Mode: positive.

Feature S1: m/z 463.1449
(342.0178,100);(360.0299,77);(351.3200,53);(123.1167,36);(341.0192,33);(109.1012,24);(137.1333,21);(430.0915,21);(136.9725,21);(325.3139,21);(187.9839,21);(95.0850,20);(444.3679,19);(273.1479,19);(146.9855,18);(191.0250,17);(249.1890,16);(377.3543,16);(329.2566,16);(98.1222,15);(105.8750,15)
Low-mass fragments fit 123.1167 C9H15+, 109.1012 C8H13+, 95.0850 C7H11+. No formula scored well. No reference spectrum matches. Eluted at 49.6 min.

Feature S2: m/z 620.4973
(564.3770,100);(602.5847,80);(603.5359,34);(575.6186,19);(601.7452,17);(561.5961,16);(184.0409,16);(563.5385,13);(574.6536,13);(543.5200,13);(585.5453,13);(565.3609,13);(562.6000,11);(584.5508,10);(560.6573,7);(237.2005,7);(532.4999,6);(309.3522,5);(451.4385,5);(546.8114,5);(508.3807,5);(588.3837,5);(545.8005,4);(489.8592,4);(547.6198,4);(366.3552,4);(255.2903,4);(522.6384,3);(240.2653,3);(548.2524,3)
Composition C34H71NO6P+; not identified further. This scan alone may not settle the call. Eluted at 48.7 min.

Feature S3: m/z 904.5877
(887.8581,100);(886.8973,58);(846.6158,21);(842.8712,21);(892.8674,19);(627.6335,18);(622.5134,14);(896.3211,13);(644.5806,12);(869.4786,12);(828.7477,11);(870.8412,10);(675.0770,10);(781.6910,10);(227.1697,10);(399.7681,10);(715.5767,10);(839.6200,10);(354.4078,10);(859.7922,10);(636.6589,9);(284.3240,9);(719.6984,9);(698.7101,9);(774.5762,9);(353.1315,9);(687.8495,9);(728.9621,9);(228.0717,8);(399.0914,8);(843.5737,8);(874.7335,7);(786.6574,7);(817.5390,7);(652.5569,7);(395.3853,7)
Ion formula probably C47H87NO13P+. Much of the strong signal is not assigned to this ion. Eluted at 48.9 min.

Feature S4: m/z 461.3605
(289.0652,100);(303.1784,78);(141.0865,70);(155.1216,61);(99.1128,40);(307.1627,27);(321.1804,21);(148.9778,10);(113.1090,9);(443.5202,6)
Ion formula probably C29H49O4+. This scan alone may not settle the call. Much of the strong signal is not assigned to this ion. Eluted at 49.6 min.

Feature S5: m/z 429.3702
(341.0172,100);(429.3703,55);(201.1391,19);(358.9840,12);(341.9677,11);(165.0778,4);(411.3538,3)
Likely siloxane background ion. This scan alone may not settle the call. Eluted at 49.7 min.

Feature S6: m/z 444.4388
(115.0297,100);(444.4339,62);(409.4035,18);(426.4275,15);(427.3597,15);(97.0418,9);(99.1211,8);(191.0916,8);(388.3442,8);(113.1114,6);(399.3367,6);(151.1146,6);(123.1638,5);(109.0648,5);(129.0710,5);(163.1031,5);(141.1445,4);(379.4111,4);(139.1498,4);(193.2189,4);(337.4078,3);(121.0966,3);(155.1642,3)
Mass differences fit H2O to 426.4275, H2O + NH3 to 409.4035. Low-mass fragments fit 109.0648 C7H9O+. No formula scored well. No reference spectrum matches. Eluted at 49.2 min.

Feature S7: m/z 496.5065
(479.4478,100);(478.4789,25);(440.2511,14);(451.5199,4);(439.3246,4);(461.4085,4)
Composition C32H66NO2+; not identified further. This scan alone may not settle the call. Much of the strong signal is not assigned to this ion. Eluted at 48.7 min.

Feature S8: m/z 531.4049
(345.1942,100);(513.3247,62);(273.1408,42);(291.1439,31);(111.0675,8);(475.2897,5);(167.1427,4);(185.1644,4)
Ion formula probably C30H59O5S+. This scan alone may not settle the call. Much of the strong signal is not assigned to this ion. Eluted at 48.8 min.

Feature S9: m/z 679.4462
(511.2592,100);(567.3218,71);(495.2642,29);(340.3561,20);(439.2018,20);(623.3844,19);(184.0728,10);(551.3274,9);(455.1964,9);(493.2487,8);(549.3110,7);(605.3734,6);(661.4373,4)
Ion formula probably C42H64O5P+. Eluted at 48.7 min.
Ranked candidates for C42H63O5P [M+H]+: CC(C)(C)c1ccc(OP(=O)(Oc2ccc(C(C)(C)C)cc2C(C)(C)C)Oc2ccc(C(C)(C)CO)cc2C(C)(C)C)c(C(C)(C)C)c1 (in silico) (14%); other (86%)
Annotated peaks: 439.2018: C26H32O4P+; 455.1964: C26H32O5P+; 493.2487: C30H38O4P+; 495.2642: C30H40O4P+; 511.2592: C30H40O5P+; 549.3110: C34H46O4P+; 551.3274: C34H48O4P+; 567.3218: C34H48O5P+; 605.3734: C38H54O4P+ (loss of C4H10O); 623.3844: C38H56O5P+ (loss of C4H8)

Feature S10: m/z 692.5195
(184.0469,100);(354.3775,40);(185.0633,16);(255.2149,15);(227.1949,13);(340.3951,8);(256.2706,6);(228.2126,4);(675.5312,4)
Composition C37H75NO8P+; not identified further. This scan alone may not settle the call. Eluted at 49.2 min.

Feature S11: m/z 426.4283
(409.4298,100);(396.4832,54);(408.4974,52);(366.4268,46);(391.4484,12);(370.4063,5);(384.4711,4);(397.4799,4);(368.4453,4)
Ion formula probably C27H56NO2+. Much of the strong signal is not assigned to this ion. Eluted at 49.7 min.

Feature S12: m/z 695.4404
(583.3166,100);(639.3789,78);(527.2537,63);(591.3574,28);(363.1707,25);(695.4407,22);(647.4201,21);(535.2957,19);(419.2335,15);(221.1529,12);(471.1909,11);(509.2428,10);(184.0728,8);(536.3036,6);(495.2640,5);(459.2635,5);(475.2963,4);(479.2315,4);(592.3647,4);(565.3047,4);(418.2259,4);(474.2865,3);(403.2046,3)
Mass differences fit C4H8 to 639.3789. Candidate ion formulas, none certain: C42H64O6P+ 0.20. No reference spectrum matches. Eluted at 49.7 min.

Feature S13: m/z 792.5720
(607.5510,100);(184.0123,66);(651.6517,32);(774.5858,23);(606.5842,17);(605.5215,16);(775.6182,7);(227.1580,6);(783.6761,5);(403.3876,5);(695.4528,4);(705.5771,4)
Ion formula probably C42H83NO10P+. Eluted at 49.5 min.

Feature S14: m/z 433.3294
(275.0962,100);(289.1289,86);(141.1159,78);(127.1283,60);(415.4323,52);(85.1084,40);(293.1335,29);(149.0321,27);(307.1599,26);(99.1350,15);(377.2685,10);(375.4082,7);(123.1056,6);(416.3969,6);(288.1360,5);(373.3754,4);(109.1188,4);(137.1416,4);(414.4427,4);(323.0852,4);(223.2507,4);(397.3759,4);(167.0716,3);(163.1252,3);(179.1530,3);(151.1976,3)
Composition C27H45O4+; not identified further. This scan alone may not settle the call. Much of the strong signal is not assigned to this ion. Eluted at 49.2 min.

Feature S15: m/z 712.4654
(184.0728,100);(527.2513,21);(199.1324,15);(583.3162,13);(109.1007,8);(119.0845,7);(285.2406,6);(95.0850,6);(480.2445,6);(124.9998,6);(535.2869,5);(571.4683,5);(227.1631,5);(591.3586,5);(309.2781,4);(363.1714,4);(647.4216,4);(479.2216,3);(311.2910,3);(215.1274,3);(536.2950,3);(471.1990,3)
Low-mass fragments fit 119.0845 C9H11+, 109.1007 C8H13+, 95.0850 C7H11+. No formula scored well. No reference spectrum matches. Eluted at 49.8 min.

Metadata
Organism or sample type: Homo sapiens
Instrument: LTQ Orbitrap Velos
Sample: material: primary human microvascular endothelial cells; treatment: mock infection; method: lipidomics, positive mode, HSS T3 column, LTQ Orbitrap Velos; extract: MPLEx chloroform phase (lipids); time: 36 h
Title: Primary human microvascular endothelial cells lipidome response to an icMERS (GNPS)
